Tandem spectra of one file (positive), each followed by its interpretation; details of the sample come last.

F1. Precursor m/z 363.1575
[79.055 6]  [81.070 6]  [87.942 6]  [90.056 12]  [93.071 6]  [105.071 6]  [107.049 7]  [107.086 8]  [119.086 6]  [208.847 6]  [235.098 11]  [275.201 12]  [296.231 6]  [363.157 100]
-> Ion formula probably C18H28KO5+. This ion alone may not settle the call. Estimated probability 0.69. Elutes at 1100 s.
Peaks: 79.055: C6H7+; 81.070: C6H9+; 93.071: C7H9+; 105.071: C8H9+; 107.049: C7H7O+; 107.086: C8H11+; 119.086: C9H11+; 235.098: C13H15O4+; 363.157: C18H28KO5+ (precursor)

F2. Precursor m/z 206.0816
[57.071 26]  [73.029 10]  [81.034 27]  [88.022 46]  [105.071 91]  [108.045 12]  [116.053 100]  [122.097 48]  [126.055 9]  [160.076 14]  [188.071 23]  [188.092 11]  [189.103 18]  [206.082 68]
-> Ion formula C11H12NO3+; adduct and structure open. Estimated probability 0.94. Elutes at 1100 s.
Peaks: 73.029: C3H5O2+; 81.034: C5H5O+; 105.071: C8H9+; 108.045: C6H6NO+ loss of C5H6O2; 122.097: C8H12N+ loss of C3O3; 126.055: C6H8NO2+ loss of C5H4O; 160.076: C10H10NO+ loss of CH2O2; 188.071: C11H10NO2+ loss of H2O; 206.082: C11H12NO3+ (precursor)

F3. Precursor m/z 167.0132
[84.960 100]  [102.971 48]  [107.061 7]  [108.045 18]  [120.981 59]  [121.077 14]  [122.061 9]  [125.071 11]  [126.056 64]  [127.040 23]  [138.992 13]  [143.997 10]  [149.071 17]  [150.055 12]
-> Reads as calcium adduct ion (CaC5H7N2O2+). Estimated probability 0.65. Elutes at 1101 s.

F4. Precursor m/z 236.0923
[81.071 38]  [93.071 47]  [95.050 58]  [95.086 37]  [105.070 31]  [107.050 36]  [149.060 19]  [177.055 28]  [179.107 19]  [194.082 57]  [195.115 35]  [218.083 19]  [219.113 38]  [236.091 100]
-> Mass differences fit H2O to 218.083, C2H2O to 194.082, C5H7NO3 to 107.050. Fragments with one fitting formula: 107.050 C7H7O+, 105.070 C8H9+, 95.086 C7H11+, 95.050 C6H7O+, 93.071 C7H9+, 81.071 C6H9+. Elutes at 1101 s.

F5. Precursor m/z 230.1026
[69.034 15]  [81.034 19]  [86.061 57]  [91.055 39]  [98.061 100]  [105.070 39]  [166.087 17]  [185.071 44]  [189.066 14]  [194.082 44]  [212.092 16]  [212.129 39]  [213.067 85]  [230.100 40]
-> Ion formula probably C10H16NO5+. Estimated probability 0.86. Elutes at 1102 s.
Peaks: 69.034: C4H5O+; 81.034: C5H5O+; 86.061: C4H8NO+; 91.055: C7H7+; 98.061: C5H8NO+; 105.070: C8H9+; 166.087: C9H12NO2+ loss of CH2O2 + H2O; 194.082: C10H12NO3+ loss of 2 H2O; 212.092: C10H14NO4+ loss of H2O

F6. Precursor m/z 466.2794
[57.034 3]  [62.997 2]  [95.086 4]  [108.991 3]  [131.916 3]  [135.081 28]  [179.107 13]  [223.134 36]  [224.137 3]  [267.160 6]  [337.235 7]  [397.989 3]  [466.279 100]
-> Fragments with one fitting formula: 135.081 C9H11O+, 95.086 C7H11+, 57.034 C3H5O+. Elutes at 1103 s.

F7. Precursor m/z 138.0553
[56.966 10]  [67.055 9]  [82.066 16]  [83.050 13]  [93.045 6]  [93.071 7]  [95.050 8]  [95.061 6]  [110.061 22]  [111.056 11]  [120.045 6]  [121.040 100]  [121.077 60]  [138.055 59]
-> Ion formula probably C7H8NO2+. Some main peaks are unassigned, so the spectrum may be mixed. Elutes at 1104 s.

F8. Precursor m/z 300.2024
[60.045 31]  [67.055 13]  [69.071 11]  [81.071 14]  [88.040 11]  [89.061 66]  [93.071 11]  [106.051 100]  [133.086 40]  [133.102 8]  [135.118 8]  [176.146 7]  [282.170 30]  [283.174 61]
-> Ion formula C12H30NO7+; adduct and structure open. A better scan would help confirm this. Estimated probability 0.95. Elutes at 1104 s.
Peaks: 67.055: C5H7+; 69.071: C5H9+; 81.071: C6H9+; 89.061: C4H9O2+; 93.071: C7H9+; 133.086: C6H13O3+; 133.102: C10H13+; 135.118: C10H15+

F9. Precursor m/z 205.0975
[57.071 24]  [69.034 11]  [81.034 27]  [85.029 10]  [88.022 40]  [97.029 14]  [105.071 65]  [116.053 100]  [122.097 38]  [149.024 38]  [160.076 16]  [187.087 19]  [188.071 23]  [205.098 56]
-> Ion formula probably C11H13N2O2+. Estimated probability 0.86. Elutes at 1104 s.
Peaks: 57.071: C4H9+; 69.034: C4H5O+; 81.034: C5H5O+; 85.029: C4H5O2+; 97.029: C5H5O2+; 105.071: C8H9+; 122.097: C8H12N+ loss of C3HNO2; 160.076: C10H10NO+ loss of CH3NO; 187.087: C11H11N2O+ loss of H2O; 188.071: C11H10NO2+ loss of NH3; 205.098: C11H13N2O2+ (precursor)

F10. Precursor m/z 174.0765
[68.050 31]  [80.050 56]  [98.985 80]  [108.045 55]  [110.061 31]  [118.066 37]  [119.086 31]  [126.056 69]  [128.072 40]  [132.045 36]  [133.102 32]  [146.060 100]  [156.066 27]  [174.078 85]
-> Ion formula probably C7H12NO4+. Elutes at 1105 s.

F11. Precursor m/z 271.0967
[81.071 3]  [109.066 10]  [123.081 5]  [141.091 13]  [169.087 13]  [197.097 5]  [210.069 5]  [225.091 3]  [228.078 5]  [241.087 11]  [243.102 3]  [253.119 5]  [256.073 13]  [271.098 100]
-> Ion C16H15O4+, likely [M+H]+ of C16H14O4; structure open. Elutes at 1105 s.

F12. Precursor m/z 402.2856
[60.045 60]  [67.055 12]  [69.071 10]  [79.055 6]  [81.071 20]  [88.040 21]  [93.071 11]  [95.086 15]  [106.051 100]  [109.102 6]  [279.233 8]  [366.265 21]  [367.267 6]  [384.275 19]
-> Ion C21H40NO6+, likely [M+H]+ of C21H39NO6; structure open. Estimated probability 0.73. Elutes at 1106 s.
Peaks: 60.045: C2H6NO+; 67.055: C5H7+; 69.071: C5H9+; 79.055: C6H7+; 81.071: C6H9+; 88.040: C3H6NO2+; 93.071: C7H9+; 95.086: C7H11+; 106.051: C3H8NO3+; 109.102: C8H13+; 279.233: C18H31O2+; 366.265: C21H36NO4+ loss of 2 H2O

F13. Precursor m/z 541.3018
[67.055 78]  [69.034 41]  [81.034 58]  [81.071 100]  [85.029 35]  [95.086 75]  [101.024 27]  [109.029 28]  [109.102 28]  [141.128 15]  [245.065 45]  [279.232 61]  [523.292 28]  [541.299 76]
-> Fragments with one fitting formula: 141.128 C9H17O+, 109.102 C8H13+, 109.029 C6H5O2+, 101.024 C4H5O3+, 95.086 C7H11+, 85.029 C4H5O2+, 81.071 C6H9+, 81.034 C5H5O+, 69.034 C4H5O+. Elutes at 1107 s.

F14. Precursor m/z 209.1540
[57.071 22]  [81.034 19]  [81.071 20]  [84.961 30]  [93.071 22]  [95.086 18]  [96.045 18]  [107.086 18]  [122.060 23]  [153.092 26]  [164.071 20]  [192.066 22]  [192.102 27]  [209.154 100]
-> Ion formula probably C13H21O2+. Elutes at 1107 s.

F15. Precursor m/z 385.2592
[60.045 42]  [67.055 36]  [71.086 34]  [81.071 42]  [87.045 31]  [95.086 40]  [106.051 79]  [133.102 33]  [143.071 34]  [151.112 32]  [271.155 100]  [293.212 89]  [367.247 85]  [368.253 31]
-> Ion C21H37O6+, likely [M+H]+ of C21H36O6; structure open. Estimated probability 0.79. Elutes at 1109 s.
Peaks: 67.055: C5H7+; 71.086: C5H11+; 81.071: C6H9+; 87.045: C4H7O2+; 95.086: C7H11+; 133.102: C10H13+; 143.071: C7H11O3+; 151.112: C10H15O+; 271.155: C14H23O5+; 293.212: C18H29O3+ loss of C3H8O3

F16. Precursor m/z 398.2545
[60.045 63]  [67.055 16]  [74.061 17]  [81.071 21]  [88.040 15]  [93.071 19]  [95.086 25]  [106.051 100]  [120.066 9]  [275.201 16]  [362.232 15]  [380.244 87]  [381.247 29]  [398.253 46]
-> Ion C21H36NO6+, likely [M+H]+ of C21H35NO6; structure open. Estimated probability 0.76. Elutes at 1110 s.
Peaks: 60.045: C2H6NO+; 67.055: C5H7+; 74.061: C3H8NO+; 81.071: C6H9+; 88.040: C3H6NO2+; 93.071: C7H9+; 95.086: C7H11+; 106.051: C3H8NO3+; 120.066: C4H10NO3+; 398.253: C21H36NO6+ (precursor)

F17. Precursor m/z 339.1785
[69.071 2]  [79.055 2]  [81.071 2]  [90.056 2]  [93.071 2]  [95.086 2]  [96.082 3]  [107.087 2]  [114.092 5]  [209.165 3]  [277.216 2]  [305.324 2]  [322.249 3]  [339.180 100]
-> Ion formula C16H28NaO6+; adduct and structure open. This ion alone may not settle the call. Elutes at 1110 s.

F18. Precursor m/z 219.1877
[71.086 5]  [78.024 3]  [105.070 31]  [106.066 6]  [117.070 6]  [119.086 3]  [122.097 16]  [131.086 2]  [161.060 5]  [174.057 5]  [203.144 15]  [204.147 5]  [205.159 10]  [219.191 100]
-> Fragments with one fitting formula: 131.086 C10H11+, 122.097 C8H12N+, 119.086 C9H11+, 117.070 C9H9+, 106.066 C7H8N+, 105.070 C8H9+, 71.086 C5H11+. Elutes at 1111 s.

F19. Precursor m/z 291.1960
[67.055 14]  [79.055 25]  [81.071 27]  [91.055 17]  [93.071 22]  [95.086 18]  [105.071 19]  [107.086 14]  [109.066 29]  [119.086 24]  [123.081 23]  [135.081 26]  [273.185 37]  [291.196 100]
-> Ion formula C18H27O3+; adduct and structure open. Estimated probability 1.00. Elutes at 1112 s.
Peaks: 67.055: C5H7+; 79.055: C6H7+; 81.071: C6H9+; 91.055: C7H7+; 93.071: C7H9+; 95.086: C7H11+; 105.071: C8H9+; 107.086: C8H11+; 109.066: C7H9O+; 119.086: C9H11+; 123.081: C8H11O+; 135.081: C9H11O+; 291.196: C18H27O3+ (precursor)

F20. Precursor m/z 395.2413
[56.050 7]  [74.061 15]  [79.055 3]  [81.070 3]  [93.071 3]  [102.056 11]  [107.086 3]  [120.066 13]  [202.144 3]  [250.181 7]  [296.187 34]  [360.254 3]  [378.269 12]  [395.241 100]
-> Fragments with one fitting formula: 120.066 C4H10NO3+, 107.086 C8H11+, 102.056 C4H8NO2+, 93.071 C7H9+, 81.070 C6H9+, 79.055 C6H7+, 74.061 C3H8NO+, 56.050 C3H6N+. Elutes at 1112 s.

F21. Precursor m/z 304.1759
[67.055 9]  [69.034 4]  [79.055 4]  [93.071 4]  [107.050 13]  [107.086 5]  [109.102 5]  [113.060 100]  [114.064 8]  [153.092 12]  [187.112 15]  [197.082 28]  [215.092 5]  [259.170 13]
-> Tentatively C=C(C)C(=O)OCCOCCOCCOC(=O)C(=C)C or a related isomer (C14H22O6, [M+NH4]+). Estimated probability 0.50. Elutes at 1114 s.
Possible structures for C14H22O6 [M+NH4]+ (probability): C=C(C)C(=O)OCCOCCOCCOC(=O)C(=C)C (0.29); other (0.71)
Peaks: 67.055: C5H7+; 69.034: C4H5O+; 79.055: C6H7+; 107.050: C7H7O+; 107.086: C8H11+; 109.102: C8H13+; 113.060: C6H9O2+; 153.092: C9H13O2+; 187.112: C13H15O+; 215.092: C10H15O5+ loss of C4H11NO

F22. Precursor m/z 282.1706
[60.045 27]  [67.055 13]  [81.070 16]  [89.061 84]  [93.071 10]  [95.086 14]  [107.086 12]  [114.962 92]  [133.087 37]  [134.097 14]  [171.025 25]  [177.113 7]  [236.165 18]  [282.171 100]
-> Ion formula C15H24NO4+; adduct and structure open. Estimated probability 0.99. Elutes at 1115 s.
Peaks: 60.045: C2H6NO+; 67.055: C5H7+; 81.070: C6H9+; 93.071: C7H9+; 95.086: C7H11+; 107.086: C8H11+; 134.097: C9H12N+; 236.165: C14H22NO2+ loss of CH2O2; 282.171: C15H24NO4+ (precursor)

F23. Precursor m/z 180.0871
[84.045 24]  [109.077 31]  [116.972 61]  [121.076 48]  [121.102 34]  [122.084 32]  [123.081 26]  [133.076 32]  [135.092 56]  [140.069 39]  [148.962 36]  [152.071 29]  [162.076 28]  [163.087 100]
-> Ion C6H14NO5+, likely [M+H]+ of C6H13NO5; structure open. Some main peaks are unassigned, so the spectrum may be mixed. Elutes at 1115 s.

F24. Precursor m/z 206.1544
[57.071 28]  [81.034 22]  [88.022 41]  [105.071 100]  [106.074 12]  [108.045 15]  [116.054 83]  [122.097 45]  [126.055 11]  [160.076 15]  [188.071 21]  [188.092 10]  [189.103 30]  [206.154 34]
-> Ion C13H20NO+, likely [M+H]+ of C13H19NO; structure open. Elutes at 1115 s.

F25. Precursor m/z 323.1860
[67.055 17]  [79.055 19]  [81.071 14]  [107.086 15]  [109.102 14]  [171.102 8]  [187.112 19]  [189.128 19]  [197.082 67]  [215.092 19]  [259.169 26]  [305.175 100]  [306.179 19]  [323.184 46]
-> Ion formula C18H27O5+; adduct and structure open. Estimated probability 0.97. Elutes at 1116 s.
Peaks: 67.055: C5H7+; 79.055: C6H7+; 81.071: C6H9+; 107.086: C8H11+; 109.102: C8H13+; 171.102: C9H15O3+; 187.112: C13H15O+; 189.128: C13H17O+; 197.082: C10H13O4+; 215.092: C10H15O5+; 323.184: C18H27O5+ (precursor)

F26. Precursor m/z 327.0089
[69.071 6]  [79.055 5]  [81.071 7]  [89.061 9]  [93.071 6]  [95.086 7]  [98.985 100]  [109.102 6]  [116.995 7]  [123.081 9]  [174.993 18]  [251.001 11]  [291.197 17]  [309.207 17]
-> Ion C9H19Cl3O4P+, likely [M+H]+ of C9H18Cl3O4P; structure open. Elutes at 1116 s.

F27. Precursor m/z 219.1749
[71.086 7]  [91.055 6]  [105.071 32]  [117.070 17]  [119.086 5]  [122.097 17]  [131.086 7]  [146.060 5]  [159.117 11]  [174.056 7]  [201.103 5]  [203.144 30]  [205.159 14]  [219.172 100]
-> Fragments with one fitting formula: 131.086 C10H11+, 119.086 C9H11+, 117.070 C9H9+, 105.071 C8H9+, 91.055 C7H7+, 71.086 C5H11+. Elutes at 1116 s.

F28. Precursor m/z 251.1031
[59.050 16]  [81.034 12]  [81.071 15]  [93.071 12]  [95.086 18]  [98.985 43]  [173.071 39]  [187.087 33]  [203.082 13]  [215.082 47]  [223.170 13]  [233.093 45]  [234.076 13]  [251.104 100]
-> Ion formula probably C12H15N2O4+. Estimated probability 0.55. Elutes at 1118 s.
Possible structures for C12H14N2O4 [M+H]+ (probability): 2-(furan-2-yl)-5-(2S,3S,4-trihydroxybutyl)pyrazine, OCC(O)C(O)Cc1cnc(-c2ccco2)cn1 (0.10); 2-(furan-2-yl)-6-(2S,3S,4-trihydroxybutyl)pyrazine, OCC(O)C(O)Cc1cncc(-c2ccco2)n1 (0.10); other (0.80)
Peaks: 59.050: C3H7O+; 81.034: C5H5O+; 81.071: C6H9+; 93.071: C7H9+; 95.086: C7H11+; 173.071: C10H9N2O+ loss of C2H6O3; 187.087: C11H11N2O+ loss of CH2O2 + H2O; 203.082: C11H11N2O2+ loss of CH4O2; 215.082: C12H11N2O2+ loss of 2 H2O; 233.093: C12H13N2O3+ loss of H2O; 251.104: C12H15N2O4+ (precursor)

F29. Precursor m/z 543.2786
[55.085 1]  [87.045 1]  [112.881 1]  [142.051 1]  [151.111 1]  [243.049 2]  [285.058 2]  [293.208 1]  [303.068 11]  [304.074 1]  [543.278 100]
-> Ion formula C25H44NaO11+; adduct and structure open. This ion alone may not settle the call. Elutes at 1118 s.

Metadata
Source: Cyrtopodium glutiniferum
Acquired on: Q Exactive Plus
Preparation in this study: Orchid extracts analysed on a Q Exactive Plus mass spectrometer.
Study: Cyrtopodium glutiniferum Atlantic Forest
Accession: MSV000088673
